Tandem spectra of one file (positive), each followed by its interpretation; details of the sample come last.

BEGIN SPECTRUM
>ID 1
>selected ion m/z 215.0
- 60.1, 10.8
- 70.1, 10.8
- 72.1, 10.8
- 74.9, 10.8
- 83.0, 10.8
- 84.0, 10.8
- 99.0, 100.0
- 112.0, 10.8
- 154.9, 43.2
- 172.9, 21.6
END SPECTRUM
Reads as inorganic or metal-containing ion. This scan alone may not settle the call. Elutes at 252 s.

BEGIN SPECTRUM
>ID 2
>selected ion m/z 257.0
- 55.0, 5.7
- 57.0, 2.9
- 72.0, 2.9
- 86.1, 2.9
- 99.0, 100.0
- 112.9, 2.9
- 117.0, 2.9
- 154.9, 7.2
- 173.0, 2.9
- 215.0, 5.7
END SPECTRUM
Reads as inorganic or metal-containing ion. Elutes at 246 s.

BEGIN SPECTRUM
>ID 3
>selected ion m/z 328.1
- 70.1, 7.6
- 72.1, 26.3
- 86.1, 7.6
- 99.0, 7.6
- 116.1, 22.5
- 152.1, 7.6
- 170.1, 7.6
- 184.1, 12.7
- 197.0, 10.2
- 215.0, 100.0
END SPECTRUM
Reads as inorganic or metal-containing ion. This scan alone may not settle the call. Elutes at 251 s.

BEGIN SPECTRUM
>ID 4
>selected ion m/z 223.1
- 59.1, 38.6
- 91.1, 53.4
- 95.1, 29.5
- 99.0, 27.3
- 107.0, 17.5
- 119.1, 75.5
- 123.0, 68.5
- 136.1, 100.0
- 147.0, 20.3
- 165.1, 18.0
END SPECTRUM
Tentative composition C9H19O6+. The call may need more than this one scan. Elutes at 251 s.

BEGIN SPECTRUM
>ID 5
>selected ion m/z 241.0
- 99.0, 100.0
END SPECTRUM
Reads as inorganic or metal-containing ion. Elutes at 259 s.

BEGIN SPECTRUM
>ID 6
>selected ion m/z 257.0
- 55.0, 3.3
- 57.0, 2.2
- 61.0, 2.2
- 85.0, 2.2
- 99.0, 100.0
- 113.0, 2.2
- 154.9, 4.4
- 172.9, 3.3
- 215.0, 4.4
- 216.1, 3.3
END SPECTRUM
Reads as inorganic or metal-containing ion. Elutes at 264 s.

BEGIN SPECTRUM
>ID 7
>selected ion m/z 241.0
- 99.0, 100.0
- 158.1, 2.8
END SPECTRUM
Reads as inorganic or metal-containing ion. Elutes at 246 s.

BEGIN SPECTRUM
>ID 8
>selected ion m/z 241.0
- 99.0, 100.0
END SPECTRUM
Reads as inorganic or metal-containing ion. Elutes at 252 s.

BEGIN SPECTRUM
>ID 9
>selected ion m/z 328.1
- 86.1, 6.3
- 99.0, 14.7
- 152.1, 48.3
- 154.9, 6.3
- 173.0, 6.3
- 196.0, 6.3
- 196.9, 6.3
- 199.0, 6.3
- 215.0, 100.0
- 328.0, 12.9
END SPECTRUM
Reads as inorganic or metal-containing ion. Elutes at 246 s.

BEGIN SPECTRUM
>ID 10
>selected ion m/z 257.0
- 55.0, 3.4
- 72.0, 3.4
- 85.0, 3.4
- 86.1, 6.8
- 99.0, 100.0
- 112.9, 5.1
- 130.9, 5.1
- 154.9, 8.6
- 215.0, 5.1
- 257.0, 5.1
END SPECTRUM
Reads as inorganic or metal-containing ion. Elutes at 251 s.

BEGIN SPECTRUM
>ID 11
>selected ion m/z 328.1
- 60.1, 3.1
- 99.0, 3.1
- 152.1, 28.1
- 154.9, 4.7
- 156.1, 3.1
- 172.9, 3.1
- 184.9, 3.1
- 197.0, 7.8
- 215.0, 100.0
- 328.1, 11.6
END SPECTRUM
Reads as inorganic or metal-containing ion. Elutes at 246 s.

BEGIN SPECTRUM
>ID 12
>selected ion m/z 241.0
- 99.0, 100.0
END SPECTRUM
Reads as inorganic or metal-containing ion. Elutes at 251 s.

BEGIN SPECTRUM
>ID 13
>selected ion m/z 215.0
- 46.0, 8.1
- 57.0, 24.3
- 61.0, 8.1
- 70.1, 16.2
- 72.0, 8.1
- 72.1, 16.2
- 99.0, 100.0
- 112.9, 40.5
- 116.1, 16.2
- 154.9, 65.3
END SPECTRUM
Reads as inorganic or metal-containing ion. This scan alone may not settle the call. Elutes at 251 s.

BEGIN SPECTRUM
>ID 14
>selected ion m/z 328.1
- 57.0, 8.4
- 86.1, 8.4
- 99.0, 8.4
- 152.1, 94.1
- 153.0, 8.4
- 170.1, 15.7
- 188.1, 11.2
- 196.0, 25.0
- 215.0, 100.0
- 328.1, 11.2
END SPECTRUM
Reads as inorganic or metal-containing ion. This scan alone may not settle the call. Elutes at 245 s.

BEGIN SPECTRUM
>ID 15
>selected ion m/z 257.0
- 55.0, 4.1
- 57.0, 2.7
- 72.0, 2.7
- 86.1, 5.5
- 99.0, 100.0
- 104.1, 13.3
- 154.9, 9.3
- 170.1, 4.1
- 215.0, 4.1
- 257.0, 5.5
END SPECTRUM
Reads as inorganic or metal-containing ion. Elutes at 259 s.

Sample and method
Mass spectrometer: ABI Sciex 6600 TripleTOF
Study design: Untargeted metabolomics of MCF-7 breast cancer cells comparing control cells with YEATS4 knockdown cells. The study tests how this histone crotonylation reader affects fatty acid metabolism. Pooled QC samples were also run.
Sample: run type: pooled QC; sample source: MCF-7 cell; treatment: quality control; chromatography: Reversed phase; ACQUITY UPLC BEH Amide (100 x 2.1mm,1.7um); material: Breast cancer cells
Title: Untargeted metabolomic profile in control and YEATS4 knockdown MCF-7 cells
